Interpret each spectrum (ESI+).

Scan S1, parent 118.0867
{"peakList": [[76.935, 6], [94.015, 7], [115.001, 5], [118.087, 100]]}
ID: Composition C5H12NO2+; not identified further. Retention time: 8.2 min.

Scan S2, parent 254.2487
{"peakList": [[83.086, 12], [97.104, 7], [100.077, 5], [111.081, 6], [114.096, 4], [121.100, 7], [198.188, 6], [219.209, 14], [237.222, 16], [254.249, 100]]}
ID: A weak lead: FA 16:1 amide, C16H31NO, [M+H]+. Retention time: 8.2 min.

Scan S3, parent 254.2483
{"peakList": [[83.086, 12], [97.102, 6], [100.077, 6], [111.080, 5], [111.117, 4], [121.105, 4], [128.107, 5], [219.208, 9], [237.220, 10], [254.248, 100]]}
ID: Probably FA 16:1 amide, C16H31NO, as [M+H]+. Retention time: 8.3 min.

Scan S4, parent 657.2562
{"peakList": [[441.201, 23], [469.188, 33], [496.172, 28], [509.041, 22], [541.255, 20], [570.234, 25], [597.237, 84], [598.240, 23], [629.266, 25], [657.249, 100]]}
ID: Mass differences fit C2H4O2 to 597.237. No confident formula. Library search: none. Retention time: 8.5 min.

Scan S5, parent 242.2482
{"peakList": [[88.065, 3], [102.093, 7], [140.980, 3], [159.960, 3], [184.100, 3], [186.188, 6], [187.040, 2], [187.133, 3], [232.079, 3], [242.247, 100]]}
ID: Best ion formula, uncertain: C15H32NO+. This scan alone may not settle the call. Retention time: 8.5 min.

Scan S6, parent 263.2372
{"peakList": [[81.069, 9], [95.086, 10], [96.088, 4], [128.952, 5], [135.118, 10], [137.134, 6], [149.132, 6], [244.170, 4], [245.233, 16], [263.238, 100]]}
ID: Composition C18H31O+; not identified further. Retention time: 8.7 min.

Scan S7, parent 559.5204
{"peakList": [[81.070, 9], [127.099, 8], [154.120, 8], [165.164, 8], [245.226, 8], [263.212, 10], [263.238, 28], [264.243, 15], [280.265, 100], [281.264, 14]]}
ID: Best ion formula, uncertain: C36H67N2O2+. Estimated probability 0.57. Retention time: 8.7 min.
Peak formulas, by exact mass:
  81.070: C6H9+
  165.164: C12H21+
  263.212: C16H27N2O+
  263.238: C18H31O+
  280.265: C18H34NO+

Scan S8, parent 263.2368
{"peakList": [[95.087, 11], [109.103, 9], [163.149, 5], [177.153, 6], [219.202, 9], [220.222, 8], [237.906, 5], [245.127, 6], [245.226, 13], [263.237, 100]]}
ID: Composition C18H31O+; not identified further. Retention time: 8.7 min.

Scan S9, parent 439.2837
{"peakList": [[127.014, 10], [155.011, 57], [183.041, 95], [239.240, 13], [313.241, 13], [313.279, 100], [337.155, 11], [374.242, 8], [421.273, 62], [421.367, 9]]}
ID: C21H44O7P+; most likely C21H43O7P as [M+H]+. No structure assigned. Retention time: 8.7 min.

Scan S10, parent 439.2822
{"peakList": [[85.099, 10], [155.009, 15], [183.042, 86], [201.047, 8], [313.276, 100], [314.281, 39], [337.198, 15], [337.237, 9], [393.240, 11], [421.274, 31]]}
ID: Best ion formula, uncertain: C21H44O7P+. Estimated probability 0.59. Retention time: 8.7 min.
Structure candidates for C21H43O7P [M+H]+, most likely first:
  CCCCCCCCCCCCCCCC(=O)OCC(O)COP(=O)(O)OCC 0.38
  CCCCCCCCCCCCCCCC(=O)OCC(O)COP(=O)(OC)OC 0.09
  other 0.53
Peak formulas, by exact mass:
  183.042: C5H12O5P+
  313.276: C19H37O3+
  337.237: C20H33O4+
  393.240: C19H38O6P+ (loss of C2H6O)
  421.274: C21H42O6P+ (loss of H2O)

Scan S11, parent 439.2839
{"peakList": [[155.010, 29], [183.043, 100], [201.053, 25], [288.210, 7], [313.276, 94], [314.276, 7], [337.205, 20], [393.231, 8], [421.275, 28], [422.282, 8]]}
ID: [M+H]+ of C21H43O7P; a weak lead is CCCCCCCCCCCCCCCC(=O)OCC(O)COP(=O)(O)OCC or something close to it. Estimated probability 0.57. Retention time: 8.7 min.
Structure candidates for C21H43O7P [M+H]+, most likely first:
  CCCCCCCCCCCCCCCC(=O)OCC(O)COP(=O)(O)OCC 0.57
  CCCCCCCCCCCCCCCC(=O)OCC(O)COP(=O)(OC)OC 0.09
  other 0.34
Peak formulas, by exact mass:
  155.010: C3H8O5P+
  183.043: C5H12O5P+
  201.053: C5H14O6P+
  313.276: C19H37O3+

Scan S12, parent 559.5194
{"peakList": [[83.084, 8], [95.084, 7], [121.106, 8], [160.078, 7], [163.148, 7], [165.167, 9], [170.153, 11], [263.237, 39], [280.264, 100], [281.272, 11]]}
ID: Probably FA 18:2 amide, C18H33NO, as [2M+H]+. This ion alone may not settle the call. Estimated probability 0.71. Retention time: 8.7 min.
Peak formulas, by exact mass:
  163.148: C12H19+
  263.237: C18H31O+
  280.264: C18H34NO+

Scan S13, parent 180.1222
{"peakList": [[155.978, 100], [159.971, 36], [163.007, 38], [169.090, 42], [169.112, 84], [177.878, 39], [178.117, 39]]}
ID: Best ion formula, uncertain: C6H15N5Na+. Some main peaks are unassigned, so the spectrum may be mixed. Retention time: 8.8 min.

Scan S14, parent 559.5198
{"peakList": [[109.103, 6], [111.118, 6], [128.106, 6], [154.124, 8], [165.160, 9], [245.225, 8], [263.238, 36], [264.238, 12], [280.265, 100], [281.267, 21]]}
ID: Best ion formula, uncertain: C36H67N2O2+. Estimated probability 0.60. Retention time: 8.8 min.
Peak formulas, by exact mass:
  111.118: C8H15+
  154.124: C9H16NO+
  263.238: C18H31O+
  280.265: C18H34NO+

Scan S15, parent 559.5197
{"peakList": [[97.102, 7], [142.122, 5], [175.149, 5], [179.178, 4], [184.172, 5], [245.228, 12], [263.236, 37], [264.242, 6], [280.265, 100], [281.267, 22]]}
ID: Probably FA 18:2 amide, C18H33NO, as [2M+H]+. This ion alone may not settle the call. Estimated probability 0.75. Retention time: 8.8 min.
Peak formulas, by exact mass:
  97.102: C7H13+
  175.149: C13H19+
  245.228: C18H29+
  280.265: C18H34NO+

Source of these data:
Source: Citrus sinensis
MS platform: maXis 4G
Preparation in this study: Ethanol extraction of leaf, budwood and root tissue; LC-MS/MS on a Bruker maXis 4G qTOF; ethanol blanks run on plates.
Disease rating: 4
Genotype: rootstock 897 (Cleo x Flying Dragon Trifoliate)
Strain: Ruby Red scion
Extract: ethanol
Health: Sick
Setting: orchard grove
Material: Budwood
Project: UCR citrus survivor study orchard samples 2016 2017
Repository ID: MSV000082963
